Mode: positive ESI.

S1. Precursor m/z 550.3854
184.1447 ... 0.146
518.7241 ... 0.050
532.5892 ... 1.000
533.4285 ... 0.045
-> Ion formula probably C28H57NO7P+. Some main peaks are unassigned, so the spectrum may be mixed. It comes off at 25.1 min.

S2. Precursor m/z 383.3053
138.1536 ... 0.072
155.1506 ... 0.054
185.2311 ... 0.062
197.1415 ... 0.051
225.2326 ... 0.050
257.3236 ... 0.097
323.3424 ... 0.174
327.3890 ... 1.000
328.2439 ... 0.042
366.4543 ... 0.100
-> Ion formula probably C25H39N2O+. Some main peaks are unassigned, so the spectrum may be mixed. It comes off at 25.4 min.

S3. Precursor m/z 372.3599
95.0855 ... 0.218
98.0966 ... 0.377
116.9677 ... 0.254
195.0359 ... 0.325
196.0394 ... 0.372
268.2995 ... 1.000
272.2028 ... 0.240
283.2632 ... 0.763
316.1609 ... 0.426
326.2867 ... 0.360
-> Small ions: 98.0966 C6H12N+, 95.0855 C7H11+. It comes off at 26.1 min.

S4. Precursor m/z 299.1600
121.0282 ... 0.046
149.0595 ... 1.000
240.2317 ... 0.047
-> Ranked ion formulas (unconfirmed): C14H23N2O5+, score 0.30. It comes off at 26.8 min.

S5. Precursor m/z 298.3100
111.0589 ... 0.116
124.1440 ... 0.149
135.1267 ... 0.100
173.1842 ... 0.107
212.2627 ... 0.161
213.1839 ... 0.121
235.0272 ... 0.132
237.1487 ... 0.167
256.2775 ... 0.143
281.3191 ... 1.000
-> Ion formula probably C19H40NO+. Some main peaks are unassigned, so the spectrum may be mixed. It comes off at 26.8 min.

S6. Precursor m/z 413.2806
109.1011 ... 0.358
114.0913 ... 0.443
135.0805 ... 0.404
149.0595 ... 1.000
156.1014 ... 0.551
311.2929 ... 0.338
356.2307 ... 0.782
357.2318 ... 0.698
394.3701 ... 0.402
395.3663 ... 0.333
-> Small ions: 109.1011 C8H13+. It comes off at 26.9 min.

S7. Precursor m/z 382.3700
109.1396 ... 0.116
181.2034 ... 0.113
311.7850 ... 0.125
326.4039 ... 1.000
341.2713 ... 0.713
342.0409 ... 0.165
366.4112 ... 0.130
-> Ion formula probably C24H48NO2+. A better scan would help confirm this. Some main peaks are unassigned, so the spectrum may be mixed. It comes off at 27.4 min.

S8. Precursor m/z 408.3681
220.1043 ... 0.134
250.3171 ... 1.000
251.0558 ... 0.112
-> Ion formula C22H50NO5+; adduct and structure open. This ion alone may not settle the call. Some main peaks are unassigned, so the spectrum may be mixed. It comes off at 27.6 min.

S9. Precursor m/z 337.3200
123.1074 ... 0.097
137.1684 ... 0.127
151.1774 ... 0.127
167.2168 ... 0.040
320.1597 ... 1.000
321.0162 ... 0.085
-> Ion formula C21H41N2O+; adduct and structure open. A better scan would help confirm this. Some main peaks are unassigned, so the spectrum may be mixed. It comes off at 28.3 min.

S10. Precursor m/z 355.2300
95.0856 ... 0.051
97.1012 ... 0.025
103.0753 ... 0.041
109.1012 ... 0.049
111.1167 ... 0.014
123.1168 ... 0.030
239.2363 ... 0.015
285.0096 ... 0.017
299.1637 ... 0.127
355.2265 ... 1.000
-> Small ions: 123.1168 C9H15+, 111.1167 C8H15+, 109.1012 C8H13+, 97.1012 C7H13+, 95.0856 C7H11+. It comes off at 28.4 min.

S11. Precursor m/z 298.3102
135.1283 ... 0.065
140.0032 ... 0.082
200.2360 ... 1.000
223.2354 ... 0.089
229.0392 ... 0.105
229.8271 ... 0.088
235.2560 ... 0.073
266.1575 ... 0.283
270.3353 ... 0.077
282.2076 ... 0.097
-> Ion formula probably C19H40NO+. It comes off at 28.8 min.
Peak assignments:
- 200.2360 C13H30N+ loss of C6H10O

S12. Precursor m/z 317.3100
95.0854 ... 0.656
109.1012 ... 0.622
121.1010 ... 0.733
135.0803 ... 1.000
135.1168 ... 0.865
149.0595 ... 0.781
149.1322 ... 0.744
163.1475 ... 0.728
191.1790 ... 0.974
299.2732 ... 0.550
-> Small ions: 109.1012 C8H13+, 95.0854 C7H11+. It comes off at 29.8 min.

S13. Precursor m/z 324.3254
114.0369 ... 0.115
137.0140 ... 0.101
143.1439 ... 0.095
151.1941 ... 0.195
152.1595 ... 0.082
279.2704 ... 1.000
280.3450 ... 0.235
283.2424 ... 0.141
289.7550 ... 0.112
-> Ion formula probably C21H42NO+. It comes off at 34.4 min.
Peak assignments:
- 279.2704 C19H35O+ loss of C2H7N
- 143.1439 C9H19O+ loss of C12H23N

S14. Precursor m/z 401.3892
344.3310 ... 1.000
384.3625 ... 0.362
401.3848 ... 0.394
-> Likely formula C27H48N2 ([M+H]+, ion C27H49N2+). It comes off at 34.4 min.
Peak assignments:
- 401.3848 C27H49N2+ (precursor)
- 384.3625 C27H46N+ loss of NH3
- 344.3310 C24H42N+ loss of C3H7N

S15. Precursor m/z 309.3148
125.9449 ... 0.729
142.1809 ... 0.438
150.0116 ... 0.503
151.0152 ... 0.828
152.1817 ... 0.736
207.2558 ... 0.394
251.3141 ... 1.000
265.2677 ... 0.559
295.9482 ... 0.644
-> Ion formula probably C21H41O+. A better scan would help confirm this. Some main peaks are unassigned, so the spectrum may be mixed. It comes off at 35.3 min.

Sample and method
Organism or sample type: Homo sapiens
MS platform: LTQ Orbitrap Velos
Preparation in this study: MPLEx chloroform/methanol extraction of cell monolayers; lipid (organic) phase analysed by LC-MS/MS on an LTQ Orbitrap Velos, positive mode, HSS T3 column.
Material: primary human airway epithelial cells
Time: 36 h
Method: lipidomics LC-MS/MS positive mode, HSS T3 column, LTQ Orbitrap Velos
Treatment: mock infection
Project: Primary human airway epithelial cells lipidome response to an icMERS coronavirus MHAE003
